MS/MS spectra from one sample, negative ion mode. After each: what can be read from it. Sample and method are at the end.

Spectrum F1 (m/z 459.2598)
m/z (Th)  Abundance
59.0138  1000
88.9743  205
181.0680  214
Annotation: Best ion formula, uncertain: C23H39O9-. A better scan would help confirm this. The spectrum may be mixed. RT = 729 s Collision energy 30.
Fragment ions: 59.0138 = C2H3O2-

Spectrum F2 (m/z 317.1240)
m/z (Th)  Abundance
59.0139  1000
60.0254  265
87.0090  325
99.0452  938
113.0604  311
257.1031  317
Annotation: Best ion formula, uncertain: C14H21O8-. The spectrum may be mixed. RT = 729 s Collision energy 30.
Fragment ions: 257.1031 = C12H17O6- (C2H4O2 lost); 113.0604 = C6H9O2-; 99.0452 = C5H7O2-; 87.0090 = C3H3O3-; 59.0139 = C2H3O2-

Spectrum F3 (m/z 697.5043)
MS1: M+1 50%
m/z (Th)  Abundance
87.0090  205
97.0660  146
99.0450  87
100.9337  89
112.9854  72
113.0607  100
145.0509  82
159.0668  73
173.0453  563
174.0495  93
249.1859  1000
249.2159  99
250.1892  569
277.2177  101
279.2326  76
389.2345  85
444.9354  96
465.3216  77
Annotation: No annotation. RT = 729 s Collision energy 30.

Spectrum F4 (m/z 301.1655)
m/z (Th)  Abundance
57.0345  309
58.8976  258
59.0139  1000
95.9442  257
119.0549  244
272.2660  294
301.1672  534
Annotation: Best ion formula, uncertain: C15H25O6-. The spectrum may be mixed. RT = 730 s Collision energy 30.
Fragment ions: 301.1672 = C15H25O6- (precursor); 59.0139 = C2H3O2-; 57.0345 = C3H5O-

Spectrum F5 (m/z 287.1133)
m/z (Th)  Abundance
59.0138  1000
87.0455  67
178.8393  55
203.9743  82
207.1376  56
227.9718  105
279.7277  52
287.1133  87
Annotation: Best ion formula, uncertain: C13H19O7-. The spectrum may be mixed. RT = 730 s Collision energy 30.
Fragment ions: 287.1133 = C13H19O7- (precursor); 87.0455 = C4H7O2-; 59.0138 = C2H3O2-

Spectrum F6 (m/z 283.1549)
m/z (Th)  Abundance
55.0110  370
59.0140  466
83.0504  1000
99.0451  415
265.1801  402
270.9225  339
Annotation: Composition C15H23O5-; not identified further. A better scan would help confirm this. The spectrum may be mixed. RT = 730 s Collision energy 30.
Fragment ions: 99.0451 = C5H7O2-; 83.0504 = C5H7O-; 59.0140 = C2H3O2-

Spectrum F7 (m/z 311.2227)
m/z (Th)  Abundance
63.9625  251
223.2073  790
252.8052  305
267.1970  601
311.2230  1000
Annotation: Best ion formula, uncertain: C18H31O4-. The spectrum may be mixed. RT = 730 s Collision energy 30.
Fragment ions: 311.2230 = C18H31O4- (precursor); 267.1970 = C16H27O3- (C2H4O lost); 223.2073 = C15H27O- (C3H4O3 lost)

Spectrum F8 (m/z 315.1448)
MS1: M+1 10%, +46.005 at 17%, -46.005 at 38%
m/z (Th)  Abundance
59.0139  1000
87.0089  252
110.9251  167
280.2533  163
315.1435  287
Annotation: Best ion formula, uncertain: C15H23O7-. A better scan would help confirm this. RT = 731 s Collision energy 30.
Fragment ions: 315.1435 = C15H23O7- (precursor); 87.0089 = C3H3O3-; 59.0139 = C2H3O2-

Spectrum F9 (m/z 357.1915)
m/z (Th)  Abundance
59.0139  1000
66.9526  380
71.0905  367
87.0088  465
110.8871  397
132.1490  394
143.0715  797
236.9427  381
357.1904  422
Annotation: Best ion formula, uncertain: C18H29O7-. The spectrum may be mixed. RT = 731 s Collision energy 30.
Fragment ions: 357.1904 = C18H29O7- (precursor); 143.0715 = C7H11O3-; 87.0088 = C3H3O3-; 59.0139 = C2H3O2-

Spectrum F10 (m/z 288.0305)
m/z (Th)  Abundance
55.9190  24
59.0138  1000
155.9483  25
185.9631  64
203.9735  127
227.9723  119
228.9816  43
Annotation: Ranked ion formulas (unconfirmed): C11H12Cl2N3O2- (73% of fragment height). The spectrum may be mixed. RT = 731 s Collision energy 30.

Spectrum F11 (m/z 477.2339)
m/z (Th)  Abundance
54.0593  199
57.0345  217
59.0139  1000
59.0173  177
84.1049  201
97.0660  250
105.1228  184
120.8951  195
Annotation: Composition C22H37O11-; not identified further. A better scan would help confirm this. The spectrum may be mixed. RT = 731 s Collision energy 30.
Fragment ions: 97.0660 = C6H9O-; 59.0139 = C2H3O2-; 57.0345 = C3H5O-

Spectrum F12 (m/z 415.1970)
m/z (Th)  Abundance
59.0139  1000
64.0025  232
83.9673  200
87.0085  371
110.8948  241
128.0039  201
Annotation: Composition C20H31O9-; not identified further. A better scan would help confirm this. The spectrum may be mixed. RT = 732 s Collision energy 30.
Fragment ions: 87.0085 = C3H3O3-; 59.0139 = C2H3O2-

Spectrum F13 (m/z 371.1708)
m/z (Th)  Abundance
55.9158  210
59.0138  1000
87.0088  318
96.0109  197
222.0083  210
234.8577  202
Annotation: Best ion formula, uncertain: C18H27O8-. The spectrum may be mixed. RT = 732 s Collision energy 30.
Fragment ions: 87.0088 = C3H3O3-; 59.0138 = C2H3O2-

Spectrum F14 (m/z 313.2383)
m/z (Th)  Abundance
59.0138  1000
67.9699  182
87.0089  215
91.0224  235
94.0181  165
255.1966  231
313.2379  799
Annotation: Best ion formula, uncertain: C18H33O4-. The spectrum may be mixed. RT = 732 s Collision energy 30.
Fragment ions: 313.2379 = C18H33O4- (precursor); 255.1966 = C15H27O3- (C3H6O lost); 87.0089 = C3H3O3-; 59.0138 = C2H3O2-

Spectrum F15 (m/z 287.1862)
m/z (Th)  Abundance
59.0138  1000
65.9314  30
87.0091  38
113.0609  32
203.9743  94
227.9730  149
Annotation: Best ion formula, uncertain: C15H27O5-. Another ion of the same compound would help confirm this. The spectrum may be mixed. RT = 732 s Collision energy 30.
Fragment ions: 59.0138 = C2H3O2-

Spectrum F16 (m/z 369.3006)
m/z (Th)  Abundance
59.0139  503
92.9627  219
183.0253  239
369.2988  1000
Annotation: Likely formula C22H42O4 ([M-H]-, ion C22H41O4-). The spectrum may be mixed. RT = 732 s Collision energy 30.
Fragment ions: 369.2988 = C22H41O4- (precursor); 59.0139 = C2H3O2-

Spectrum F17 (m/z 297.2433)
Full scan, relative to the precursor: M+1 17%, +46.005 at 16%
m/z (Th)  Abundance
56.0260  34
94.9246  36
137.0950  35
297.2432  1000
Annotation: Best ion formula, uncertain: C18H33O3-. A better scan would help confirm this. RT = 733 s Collision energy 30.

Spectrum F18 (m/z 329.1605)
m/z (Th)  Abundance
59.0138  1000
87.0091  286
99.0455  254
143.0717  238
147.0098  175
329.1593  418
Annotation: Best ion formula, uncertain: C16H25O7-. A better scan would help confirm this. The spectrum may be mixed. RT = 733 s Collision energy 30.
Fragment ions: 329.1593 = C16H25O7- (precursor); 143.0717 = C7H11O3-; 99.0455 = C5H7O2-; 87.0091 = C3H3O3-; 59.0138 = C2H3O2-

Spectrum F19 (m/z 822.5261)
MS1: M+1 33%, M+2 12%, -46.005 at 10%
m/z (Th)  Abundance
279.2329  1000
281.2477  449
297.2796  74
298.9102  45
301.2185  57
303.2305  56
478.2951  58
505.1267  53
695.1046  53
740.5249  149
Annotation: Best ion formula, uncertain: C43H78NNaO10P-. Another ion of the same compound would help confirm this. RT = 733 s Collision energy 30.
Fragment ions: 740.5249 = C41H75NO8P- (C2H3NaO2 lost); 478.2951 = C23H45NO7P-; 303.2305 = C18H32NaO2-; 297.2796 = C19H37O2-; 281.2477 = C18H33O2-; 279.2329 = C18H31O2-

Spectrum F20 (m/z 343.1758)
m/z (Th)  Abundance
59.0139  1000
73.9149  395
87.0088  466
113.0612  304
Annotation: Composition C17H27O7-; not identified further. A better scan would help confirm this. The spectrum may be mixed. RT = 733 s Collision energy 30.
Fragment ions: 113.0612 = C6H9O2-; 87.0088 = C3H3O3-; 59.0139 = C2H3O2-

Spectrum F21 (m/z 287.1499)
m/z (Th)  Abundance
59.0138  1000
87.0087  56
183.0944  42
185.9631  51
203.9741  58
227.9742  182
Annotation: Best ion formula, uncertain: C14H23O6-. The spectrum may be mixed. RT = 733 s Collision energy 30.
Fragment ions: 87.0087 = C3H3O3-; 59.0138 = C2H3O2-

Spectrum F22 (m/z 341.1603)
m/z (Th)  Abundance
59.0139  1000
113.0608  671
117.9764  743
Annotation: Best ion formula, uncertain: C17H25O7-. The spectrum may be mixed. RT = 733 s Collision energy 30.
Fragment ions: 113.0608 = C6H9O2-; 59.0139 = C2H3O2-

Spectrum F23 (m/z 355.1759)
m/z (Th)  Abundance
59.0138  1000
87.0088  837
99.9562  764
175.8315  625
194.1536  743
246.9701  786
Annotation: Best ion formula, uncertain: C18H27O7-. A better scan would help confirm this. The spectrum may be mixed. RT = 734 s Collision energy 30.

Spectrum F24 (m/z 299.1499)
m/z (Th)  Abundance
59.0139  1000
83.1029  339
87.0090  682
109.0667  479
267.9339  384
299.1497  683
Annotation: Composition C15H23O6-; not identified further. A better scan would help confirm this. The spectrum may be mixed. RT = 734 s Collision energy 30.
Fragment ions: 299.1497 = C15H23O6- (precursor); 109.0667 = C7H9O-; 87.0090 = C3H3O3-; 59.0139 = C2H3O2-

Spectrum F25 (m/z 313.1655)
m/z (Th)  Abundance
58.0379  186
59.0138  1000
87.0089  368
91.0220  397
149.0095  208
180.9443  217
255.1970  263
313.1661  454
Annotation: Best ion formula, uncertain: C16H25O6-. A better scan would help confirm this. The spectrum may be mixed. RT = 735 s Collision energy 30.
Fragment ions: 313.1661 = C16H25O6- (precursor); 149.0095 = C4H5O6-; 87.0089 = C3H3O3-; 59.0138 = C2H3O2-

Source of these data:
Species: Caenorhabditis elegans
Acquired on: Thermo Orbitrap ID-X Tribrid
Method: negative mode lipidomics, C18
Material: whole worms (day 1 adults)
Genotype: wild type
Time: day 1 adult
Medium: NGM plates with OP50, 51 mM NaCl
Sample: sample source: C.Elegans tissue
Dataset: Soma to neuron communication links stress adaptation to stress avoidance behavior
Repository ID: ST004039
